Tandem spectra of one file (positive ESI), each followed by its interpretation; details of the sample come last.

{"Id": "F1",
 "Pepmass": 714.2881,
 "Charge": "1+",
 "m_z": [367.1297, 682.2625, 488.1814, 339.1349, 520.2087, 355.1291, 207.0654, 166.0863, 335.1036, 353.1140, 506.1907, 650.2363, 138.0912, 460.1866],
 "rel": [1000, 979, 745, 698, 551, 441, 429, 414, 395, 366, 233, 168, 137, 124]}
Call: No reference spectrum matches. Formula candidates: C35H44N3O13+ 0.12. Losses from the precursor: CH4O to 682.2625. Fragments with one fitting formula: 138.0912 C8H12NO+. RT 161 s.

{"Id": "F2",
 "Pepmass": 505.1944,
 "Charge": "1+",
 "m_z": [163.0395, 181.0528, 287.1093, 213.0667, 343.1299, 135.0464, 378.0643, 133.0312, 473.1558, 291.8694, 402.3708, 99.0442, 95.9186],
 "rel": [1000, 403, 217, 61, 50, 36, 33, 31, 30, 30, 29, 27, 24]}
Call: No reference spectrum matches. Formula candidates: C24H33N4O4S2+ 0.11; C26H30N2NaO7+ 0.11. RT 116 s.

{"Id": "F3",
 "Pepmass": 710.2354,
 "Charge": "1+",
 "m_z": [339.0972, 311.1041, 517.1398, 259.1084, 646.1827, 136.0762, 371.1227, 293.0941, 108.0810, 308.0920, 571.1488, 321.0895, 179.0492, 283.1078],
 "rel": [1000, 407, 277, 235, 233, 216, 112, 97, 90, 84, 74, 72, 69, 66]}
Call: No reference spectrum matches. Formula candidates: C38H36N3O11+ 0.16. Fragments with one fitting formula: 136.0762 C8H10NO+, 108.0810 C7H10N+. Possible markers: 136.0762 (tyrosine immonium). RT 151 s.

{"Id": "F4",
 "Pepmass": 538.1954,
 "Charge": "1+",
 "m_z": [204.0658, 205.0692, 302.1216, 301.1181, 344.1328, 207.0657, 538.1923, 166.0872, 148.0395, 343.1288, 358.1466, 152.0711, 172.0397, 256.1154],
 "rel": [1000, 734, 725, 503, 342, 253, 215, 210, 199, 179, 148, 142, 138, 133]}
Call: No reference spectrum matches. Formula: undetermined. Fragments with one fitting formula: 152.0711 C8H10NO2+. RT 136 s.

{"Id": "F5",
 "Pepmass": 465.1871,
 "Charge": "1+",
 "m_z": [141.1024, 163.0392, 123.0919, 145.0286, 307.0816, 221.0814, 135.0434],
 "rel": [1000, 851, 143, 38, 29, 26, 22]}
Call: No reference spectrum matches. Formula candidates: C22H29N2O9+ 0.82. If right, neutral C22H28N2O9, [M+H]+. Assuming C22H29N2O9+: assigned ions: 163.0392 C9H7O3+, 141.1024 C7H13N2O+, 123.0919 C7H11N2+. RT 165 s.

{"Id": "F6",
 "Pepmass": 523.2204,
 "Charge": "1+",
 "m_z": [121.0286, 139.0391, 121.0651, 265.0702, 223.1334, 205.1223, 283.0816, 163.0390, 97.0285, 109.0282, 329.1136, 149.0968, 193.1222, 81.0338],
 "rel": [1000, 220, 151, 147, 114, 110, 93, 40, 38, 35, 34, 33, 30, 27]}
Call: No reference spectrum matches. Formula: undetermined. Fragments with one fitting formula: 139.0391 C7H7O3+, 121.0651 C8H9O+. RT 158 s.

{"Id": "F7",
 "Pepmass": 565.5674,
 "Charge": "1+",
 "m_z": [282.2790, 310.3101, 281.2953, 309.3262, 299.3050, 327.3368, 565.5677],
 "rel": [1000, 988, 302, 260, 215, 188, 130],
 "ion": ["C18H36NO+", "C20H40NO+", "C18H37N2+", "C20H41N2+", "C18H39N2O+", "C20H43N2O+", "C36H73N2O2+ precursor"]}
Call: Likely N-[2-(hexadecanoylamino)ethyl]octadecanamide, CCCCCCCCCCCCCCCCCC(=O)NCCNC(=O)CCCCCCCCCCCCCCC or a close isomer (C36H72N2O2, [M+H]+). RT 451 s.
Possible structures for C36H72N2O2 [M+H]+ (probability): N-[2-(hexadecanoylamino)ethyl]octadecanamide, CCCCCCCCCCCCCCCCCC(=O)NCCNC(=O)CCCCCCCCCCCCCCC: 73%; something else: 27%

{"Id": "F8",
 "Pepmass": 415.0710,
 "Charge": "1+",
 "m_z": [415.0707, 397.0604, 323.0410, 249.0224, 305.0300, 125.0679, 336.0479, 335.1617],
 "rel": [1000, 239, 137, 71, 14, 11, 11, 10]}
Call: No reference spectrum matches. Formula candidates: C17H19O10S+ 0.34. Losses from the precursor: H2O to 397.0604. RT 189 s.

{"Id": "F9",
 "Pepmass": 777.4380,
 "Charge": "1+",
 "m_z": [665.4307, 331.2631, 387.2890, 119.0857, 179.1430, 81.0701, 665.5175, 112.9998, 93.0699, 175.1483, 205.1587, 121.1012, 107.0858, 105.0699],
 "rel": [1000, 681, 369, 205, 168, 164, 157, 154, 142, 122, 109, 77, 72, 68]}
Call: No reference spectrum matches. Formula: undetermined. Fragments with one fitting formula: 121.1012 C9H13+, 119.0857 C9H11+, 107.0858 C8H11+, 105.0699 C8H9+, 93.0699 C7H9+, 81.0701 C6H9+. RT 404 s.

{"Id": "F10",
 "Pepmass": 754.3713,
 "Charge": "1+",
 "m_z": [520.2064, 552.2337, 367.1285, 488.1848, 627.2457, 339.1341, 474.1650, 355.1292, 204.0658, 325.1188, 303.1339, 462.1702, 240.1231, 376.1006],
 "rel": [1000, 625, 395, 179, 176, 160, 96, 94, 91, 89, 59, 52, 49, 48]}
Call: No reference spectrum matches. Formula candidates: C43H52N3O9+ 0.10. RT 181 s.

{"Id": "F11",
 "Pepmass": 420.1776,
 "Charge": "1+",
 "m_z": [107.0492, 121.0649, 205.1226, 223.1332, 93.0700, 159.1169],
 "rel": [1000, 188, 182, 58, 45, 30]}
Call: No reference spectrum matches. Formula: undetermined. Fragments with one fitting formula: 121.0649 C8H9O+, 107.0492 C7H7O+. RT 89 s.

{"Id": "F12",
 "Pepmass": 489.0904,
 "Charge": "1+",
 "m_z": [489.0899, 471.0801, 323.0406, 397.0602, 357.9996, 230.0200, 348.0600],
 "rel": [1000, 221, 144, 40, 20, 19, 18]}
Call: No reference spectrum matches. Formula candidates: C21H21N4O6S2+ 0.29. Losses from the precursor: H2O to 471.0801. RT 238 s.

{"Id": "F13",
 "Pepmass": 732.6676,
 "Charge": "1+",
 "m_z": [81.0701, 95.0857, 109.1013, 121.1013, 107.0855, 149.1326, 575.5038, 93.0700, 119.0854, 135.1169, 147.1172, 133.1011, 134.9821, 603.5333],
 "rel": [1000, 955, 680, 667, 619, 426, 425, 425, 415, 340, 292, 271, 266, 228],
 "ion": ["C6H9+", "C7H11+", "C8H13+", "C9H13+", "C8H11+", "C11H17+", "", "C7H9+", "C9H11+", "C10H15+", "C11H15+", "C10H13+", "", ""]}
Call: Likely formula C50H82O2 ([M+NH4]+, ion C50H86NO2+). Class: Prenol lipids. RT 422 s.

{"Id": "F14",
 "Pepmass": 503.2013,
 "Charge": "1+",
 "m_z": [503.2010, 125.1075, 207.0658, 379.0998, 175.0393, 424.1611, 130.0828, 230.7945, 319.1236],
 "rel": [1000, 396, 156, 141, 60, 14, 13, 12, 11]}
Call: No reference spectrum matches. Formula candidates: C29H31N2O4S+ 0.13. Fragments with one fitting formula: 125.1075 C7H13N2+. RT 144 s.

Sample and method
Sample origin: Cucumis melo
Instrument: Q Exactive
Run details: treatment: Pseudomonas 1606 and 3610 together; material: leaf 4
Data set: bacterized plants
